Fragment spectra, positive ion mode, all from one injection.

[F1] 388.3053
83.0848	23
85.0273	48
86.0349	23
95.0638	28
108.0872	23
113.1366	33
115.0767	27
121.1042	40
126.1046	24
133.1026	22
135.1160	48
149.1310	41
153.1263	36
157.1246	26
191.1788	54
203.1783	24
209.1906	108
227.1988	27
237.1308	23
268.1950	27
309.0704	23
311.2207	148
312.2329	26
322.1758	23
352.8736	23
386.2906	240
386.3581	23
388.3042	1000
Composition C21H42NO5+; not identified further. This scan alone may not settle the call. Estimated probability 0.96. It comes off at 274 s.
Fragment ions: 388.3042 C21H42NO5+ precursor | 311.2207 C18H31O4+ (loss of C3H11NO) | 227.1988 C14H27O2+ | 209.1906 C14H25O+ | 203.1783 C15H23+ | 191.1788 C14H23+ | 153.1263 C10H17O+ | 149.1310 C11H17+ | 135.1160 C10H15+ | 133.1026 C10H13+ | 115.0767 C6H11O2+ | 85.0273 C4H5O2+ | 83.0848 C6H11+

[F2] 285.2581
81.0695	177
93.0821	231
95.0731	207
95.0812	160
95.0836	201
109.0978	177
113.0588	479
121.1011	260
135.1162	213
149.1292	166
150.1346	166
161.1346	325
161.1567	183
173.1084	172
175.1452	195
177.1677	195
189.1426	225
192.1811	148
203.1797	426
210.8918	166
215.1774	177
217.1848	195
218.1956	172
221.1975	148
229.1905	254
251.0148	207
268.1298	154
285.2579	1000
Tentative composition C21H33+. Some main peaks are unassigned, so the spectrum may be mixed. It comes off at 274 s.

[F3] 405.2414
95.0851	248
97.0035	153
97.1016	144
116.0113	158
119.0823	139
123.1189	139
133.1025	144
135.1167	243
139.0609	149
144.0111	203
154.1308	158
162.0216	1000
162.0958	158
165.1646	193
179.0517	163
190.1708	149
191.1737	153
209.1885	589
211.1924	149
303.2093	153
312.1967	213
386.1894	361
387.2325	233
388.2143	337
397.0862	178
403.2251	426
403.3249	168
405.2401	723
Tentative formulas, best first: C19H37N2O5S+, score 0.60. The first would be C19H36N2O5S as [M+H]+. Assuming C19H37N2O5S+: main product ions: 388.2143 C19H34NO5S+, 387.2325 C19H35N2O4S+, 312.1967 C17H30NO2S+, 209.1885 C14H25O+, 191.1737 C9H23N2O2+, 179.0517 C10H11OS+, 165.1646 C12H21+, 162.0958 C7H16NOS+, 162.0216 C5H8NO3S+, 144.0111 C5H6NO2S+, 139.0609 C4H11O5+, 135.1167 C10H15+, 133.1025 C10H13+, 119.0823 C4H11N2O2+, 97.1016 C7H13+, 97.0035 C3HN2O2+, 95.0851 C7H11+. Neutral losses: NH3 to 388.2143, H2O to 387.2325. It comes off at 276 s.

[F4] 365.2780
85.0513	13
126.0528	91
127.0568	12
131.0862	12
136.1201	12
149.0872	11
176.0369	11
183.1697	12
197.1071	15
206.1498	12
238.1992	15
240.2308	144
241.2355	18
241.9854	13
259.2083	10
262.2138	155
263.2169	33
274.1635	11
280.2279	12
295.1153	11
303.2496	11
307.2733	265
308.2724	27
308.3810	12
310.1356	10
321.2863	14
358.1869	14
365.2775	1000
Likely Lauramidopropyl betaine, CCCCCCCCCCCC(=O)NCCC[N+](C)(C)CC(=O)[O-] or a close isomer (C19H38N2O3, [M+Na]+). Class: Carboxylic acids and derivatives. Estimated probability 0.89. It comes off at 278 s.
Fragment ions: 365.2775 C19H38N2NaO3+ precursor | 321.2863 C18H38N2NaO+ (loss of CO2) | 240.2308 C15H30NO+ | 206.1498 C11H21NNaO+ | 131.0862 C10H11+ | 126.0528 C4H9NNaO2+
Candidates for C19H38N2O3 [M+Na]+, with the chance of each: Lauramidopropyl betaine, CCCCCCCCCCCC(=O)NCCC[N+](C)(C)CC(=O)[O-], p=0.89 | not listed, p=0.11

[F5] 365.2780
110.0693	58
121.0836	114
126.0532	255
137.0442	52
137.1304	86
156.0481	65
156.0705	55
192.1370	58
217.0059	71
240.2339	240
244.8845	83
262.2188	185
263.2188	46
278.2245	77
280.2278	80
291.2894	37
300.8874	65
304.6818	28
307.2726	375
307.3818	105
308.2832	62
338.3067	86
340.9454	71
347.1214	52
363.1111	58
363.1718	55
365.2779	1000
Likely Lauramidopropyl betaine, CCCCCCCCCCCC(=O)NCCC[N+](C)(C)CC(=O)[O-] or a close isomer (C19H38N2O3, [M+Na]+). Estimated probability 0.73. It comes off at 280 s.
Fragment ions: 365.2779 C19H38N2NaO3+ precursor | 262.2188 C17H28NO+ | 240.2339 C15H30NO+
Candidates for C19H38N2O3 [M+Na]+, with the chance of each: Lauramidopropyl betaine, CCCCCCCCCCCC(=O)NCCC[N+](C)(C)CC(=O)[O-], p=0.73 | not listed, p=0.27

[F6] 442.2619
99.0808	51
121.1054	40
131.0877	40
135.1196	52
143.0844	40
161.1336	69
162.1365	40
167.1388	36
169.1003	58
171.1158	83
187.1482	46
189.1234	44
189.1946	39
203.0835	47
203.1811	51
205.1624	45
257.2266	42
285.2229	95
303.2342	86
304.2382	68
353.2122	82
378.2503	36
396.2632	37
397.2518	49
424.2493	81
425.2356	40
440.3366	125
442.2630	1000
Neutral losses: NH3 to 425.2356, H2O to 424.2493. It comes off at 289 s.

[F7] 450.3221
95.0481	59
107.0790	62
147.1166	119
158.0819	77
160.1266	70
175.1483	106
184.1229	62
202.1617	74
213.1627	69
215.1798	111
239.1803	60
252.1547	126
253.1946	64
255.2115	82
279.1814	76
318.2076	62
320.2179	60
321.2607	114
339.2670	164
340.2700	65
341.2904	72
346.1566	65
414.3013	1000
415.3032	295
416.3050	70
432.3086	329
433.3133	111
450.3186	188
Tentatively glycodeoxycholic acid, CC(CCC(=O)NCC(=O)O)C1CCC2C3CCC4CC(O)CCC4(C)C3CC(O)C12C (C26H43NO5, [M+H]+). Class: Steroids and steroid derivatives. Estimated probability 0.54. It comes off at 290 s.
Fragment ions: 450.3186 C26H44NO5+ precursor | 432.3086 C26H42NO4+ (loss of H2O) | 414.3013 C26H40NO3+ (loss of 2 H2O) | 339.2670 C24H35O+ | 318.2076 C19H28NO3+ | 255.2115 C19H27+ | 239.1803 C18H23+ | 215.1798 C16H23+ | 213.1627 C16H21+ | 175.1483 C13H19+ | 158.0819 C7H12NO3+ | 147.1166 C11H15+ | 95.0481 C6H7O+
Candidates for C26H43NO5 [M+H]+, with the chance of each: glycodeoxycholic acid, CC(CCC(=O)NCC(=O)O)C1CCC2C3CCC4CC(O)CCC4(C)C3CC(O)C12C, p=0.54 | Glycohyodeoxycholic acid, CC(CCC(=O)NCC(=O)O)C1CCC2C3CC(O)C4CC(O)CCC4(C)C3CCC12C, p=0.05 | not listed, p=0.41

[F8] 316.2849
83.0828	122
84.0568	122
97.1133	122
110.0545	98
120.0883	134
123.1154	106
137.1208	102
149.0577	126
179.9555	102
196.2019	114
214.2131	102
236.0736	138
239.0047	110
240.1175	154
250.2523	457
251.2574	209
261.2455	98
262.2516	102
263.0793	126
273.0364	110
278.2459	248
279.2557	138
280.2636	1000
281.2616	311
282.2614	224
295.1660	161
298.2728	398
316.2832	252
Tentative composition C18H38NO3+. It comes off at 290 s.

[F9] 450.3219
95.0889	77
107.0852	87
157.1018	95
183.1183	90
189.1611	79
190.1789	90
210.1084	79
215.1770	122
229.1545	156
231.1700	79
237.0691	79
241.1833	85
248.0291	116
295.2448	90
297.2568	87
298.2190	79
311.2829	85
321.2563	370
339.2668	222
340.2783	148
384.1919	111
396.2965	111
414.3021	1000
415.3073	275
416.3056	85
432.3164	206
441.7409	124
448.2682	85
Likely formula C26H43NO5 ([M+H]+, ion C26H44NO5+). Class: Steroids and steroid derivatives. Estimated probability 0.90. It comes off at 291 s.
Fragment ions: 414.3021 C26H40NO3+ (loss of 2 H2O) | 339.2668 C24H35O+ | 321.2563 C24H33+ | 297.2568 C22H33+ | 215.1770 C16H23+ | 190.1789 C10H24NO2+ | 183.1183 C14H15+ | 157.1018 C12H13+ | 107.0852 C8H11+
Candidates for C26H43NO5 [M+H]+, with the chance of each: glycodeoxycholic acid, CC(CCC(=O)NCC(=O)O)C1CCC2C3CCC4CC(O)CCC4(C)C3CC(O)C12C, p=0.30 | Glycohyodeoxycholic acid, CC(CCC(=O)NCC(=O)O)C1CCC2C3CC(O)C4CC(O)CCC4(C)C3CCC12C, p=0.04 | not listed, p=0.66

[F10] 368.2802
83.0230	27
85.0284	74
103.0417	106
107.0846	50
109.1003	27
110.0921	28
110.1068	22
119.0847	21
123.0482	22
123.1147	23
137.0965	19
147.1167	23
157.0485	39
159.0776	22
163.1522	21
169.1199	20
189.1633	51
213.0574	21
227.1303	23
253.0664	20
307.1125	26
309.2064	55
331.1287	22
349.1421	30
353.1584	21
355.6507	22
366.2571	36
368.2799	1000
Tentative composition C21H38NO4+. It comes off at 294 s.

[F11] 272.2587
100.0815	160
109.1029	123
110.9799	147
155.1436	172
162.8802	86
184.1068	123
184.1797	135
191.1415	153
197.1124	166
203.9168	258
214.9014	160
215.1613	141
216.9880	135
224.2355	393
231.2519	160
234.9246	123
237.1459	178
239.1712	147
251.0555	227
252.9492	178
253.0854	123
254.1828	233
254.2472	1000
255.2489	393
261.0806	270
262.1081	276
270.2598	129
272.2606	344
Composition C16H34NO2+; not identified further. Some main peaks are unassigned, so the spectrum may be mixed. It comes off at 294 s.

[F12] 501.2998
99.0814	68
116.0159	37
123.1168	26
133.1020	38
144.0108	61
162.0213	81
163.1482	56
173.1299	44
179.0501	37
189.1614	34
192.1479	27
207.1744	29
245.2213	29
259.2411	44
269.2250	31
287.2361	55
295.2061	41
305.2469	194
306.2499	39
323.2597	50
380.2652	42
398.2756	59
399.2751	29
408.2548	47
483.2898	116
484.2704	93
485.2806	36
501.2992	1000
Tentative formulas, best first: C25H45N2O6S+, score 0.67. Assuming C25H45N2O6S+: peaks explained: 484.2704 C25H42NO6S+, 483.2898 C25H43N2O5S+, 408.2548 C23H38NO3S+, 399.2751 C22H39O6+, 398.2756 C22H40NO3S+, 380.2652 C22H38NO2S+, 323.2597 C20H35O3+, 245.2213 C13H29N2O2+, 207.1744 C14H23O+, 189.1614 C9H21N2O2+, 173.1299 C8H17N2O2+, 163.1482 C12H19+, 162.0213 C5H8NO3S+, 144.0108 C5H6NO2S+, 133.1020 C10H13+, 123.1168 C9H15+, 116.0159 C4H6NOS+, 99.0814 C6H11O+. Neutral losses: NH3 to 484.2704, H2O to 483.2898. It comes off at 295 s.

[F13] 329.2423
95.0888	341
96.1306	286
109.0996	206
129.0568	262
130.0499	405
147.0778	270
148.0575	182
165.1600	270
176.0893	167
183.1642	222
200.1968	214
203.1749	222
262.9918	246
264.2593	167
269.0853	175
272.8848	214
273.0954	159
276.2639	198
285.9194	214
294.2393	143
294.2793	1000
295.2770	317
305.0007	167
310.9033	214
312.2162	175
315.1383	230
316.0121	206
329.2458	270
Composition C17H33N2O4+; not identified further. This scan alone may not settle the call. Some main peaks are unassigned, so the spectrum may be mixed. It comes off at 299 s.

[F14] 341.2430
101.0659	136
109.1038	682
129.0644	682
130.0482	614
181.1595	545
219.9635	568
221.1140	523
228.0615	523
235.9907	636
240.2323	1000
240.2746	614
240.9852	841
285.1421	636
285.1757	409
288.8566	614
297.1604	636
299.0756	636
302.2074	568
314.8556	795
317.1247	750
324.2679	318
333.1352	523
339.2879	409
Tentative composition C18H33N2O4+. This scan alone may not settle the call. Some main peaks are unassigned, so the spectrum may be mixed. It comes off at 300 s.

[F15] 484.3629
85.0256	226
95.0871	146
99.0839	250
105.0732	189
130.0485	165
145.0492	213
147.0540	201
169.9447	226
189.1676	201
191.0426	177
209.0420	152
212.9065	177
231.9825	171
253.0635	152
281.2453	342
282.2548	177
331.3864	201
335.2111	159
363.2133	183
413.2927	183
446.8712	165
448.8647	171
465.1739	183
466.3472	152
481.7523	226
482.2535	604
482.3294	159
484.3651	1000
Small ions: 95.0871 C7H11+. It comes off at 305 s.

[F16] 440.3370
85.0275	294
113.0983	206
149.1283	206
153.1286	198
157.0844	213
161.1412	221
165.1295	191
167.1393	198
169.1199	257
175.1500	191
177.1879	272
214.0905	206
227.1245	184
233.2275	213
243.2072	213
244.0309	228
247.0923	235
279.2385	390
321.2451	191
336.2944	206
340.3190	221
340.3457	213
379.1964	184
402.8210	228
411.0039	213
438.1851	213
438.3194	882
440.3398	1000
Tentative composition C25H46NO5+. Some main peaks are unassigned, so the spectrum may be mixed. It comes off at 309 s.

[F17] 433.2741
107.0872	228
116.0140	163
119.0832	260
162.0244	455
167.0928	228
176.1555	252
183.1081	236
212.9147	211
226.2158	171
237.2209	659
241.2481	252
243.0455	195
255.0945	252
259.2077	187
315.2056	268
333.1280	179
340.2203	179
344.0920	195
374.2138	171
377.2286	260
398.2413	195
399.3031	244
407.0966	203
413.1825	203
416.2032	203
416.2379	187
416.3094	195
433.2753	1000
Neutral losses: H2O + NH3 to 398.2413. Small ions: 107.0872 C8H11+. It comes off at 312 s.

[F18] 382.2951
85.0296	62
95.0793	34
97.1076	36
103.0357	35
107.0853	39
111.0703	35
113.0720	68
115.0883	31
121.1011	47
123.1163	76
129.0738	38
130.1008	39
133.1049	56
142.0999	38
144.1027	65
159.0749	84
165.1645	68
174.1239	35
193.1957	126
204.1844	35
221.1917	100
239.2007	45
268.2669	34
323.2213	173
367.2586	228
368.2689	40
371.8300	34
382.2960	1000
Tentative composition C22H40NO4+. It comes off at 313 s.

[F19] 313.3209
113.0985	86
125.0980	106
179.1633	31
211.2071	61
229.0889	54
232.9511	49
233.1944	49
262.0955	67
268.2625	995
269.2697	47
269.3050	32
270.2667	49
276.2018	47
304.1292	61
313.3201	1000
Likely N-[3-(dimethylamino)propyl]tetradecanamide, CCCCCCCCCCCCCC(=O)NCCCN(C)C or a close isomer (C19H40N2O, [M+H]+). Class: Fatty Acyls. Estimated probability 0.77. It comes off at 313 s.
Fragment ions: 313.3201 C19H41N2O+ precursor | 268.2625 C17H34NO+ (loss of C2H7N) | 211.2071 C14H27O+ | 125.0980 C8H13O+
Candidates for C19H40N2O [M+H]+, with the chance of each: N-[3-(dimethylamino)propyl]tetradecanamide, CCCCCCCCCCCCCC(=O)NCCCN(C)C, p=0.77 | not listed, p=0.23

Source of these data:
Source: Homo sapiens
MS platform: maXis
Preparation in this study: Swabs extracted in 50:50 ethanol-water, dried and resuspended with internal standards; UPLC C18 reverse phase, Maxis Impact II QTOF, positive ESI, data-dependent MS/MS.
Clinical group: healthy
Method: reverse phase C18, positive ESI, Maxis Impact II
Material: skin swab, armpit
Time: Week 7
Title: Lululemon clothes study
